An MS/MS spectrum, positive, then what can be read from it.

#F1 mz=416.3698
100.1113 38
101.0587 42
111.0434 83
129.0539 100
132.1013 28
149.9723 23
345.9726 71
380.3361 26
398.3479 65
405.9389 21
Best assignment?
Ion formula probably C24H50NO4+. Likely class: Fatty Acyls. Observed at 32.2 min.
Peak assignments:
  100.1113: C6H14N+
  101.0587: C5H9O2+
  111.0434: C6H7O2+
  129.0539: C6H9O3+
  132.1013: C6H14NO2+
Chance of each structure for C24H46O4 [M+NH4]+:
  6-octadecoxy-6-oxohexanoic acid, CCCCCCCCCCCCCCCCCCOC(=O)CCCCC(=O)O (0.09)
  dinonyl hexanedioate, CCCCCCCCCOC(=O)CCCCC(=O)OCCCCCCCCC (0.05)
  bis(7-methyloctyl) hexanedioate, CC(C)CCCCCCOC(=O)CCCCC(=O)OCCCCCCC(C)C (0.05)
  1-O-decyl 6-O-(2-ethylhexyl) hexanedioate, CCCCCCCCCCOC(=O)CCCCC(=O)OCC(CC)CCCC (0.04)
  other (0.77)

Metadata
Organism: Mus musculus
Sample: strain: C57BL/6J; method: LC-MS/MS lipidomics, HSS T3 column, Velos Orbitrap, positive mode; material: lung
Title: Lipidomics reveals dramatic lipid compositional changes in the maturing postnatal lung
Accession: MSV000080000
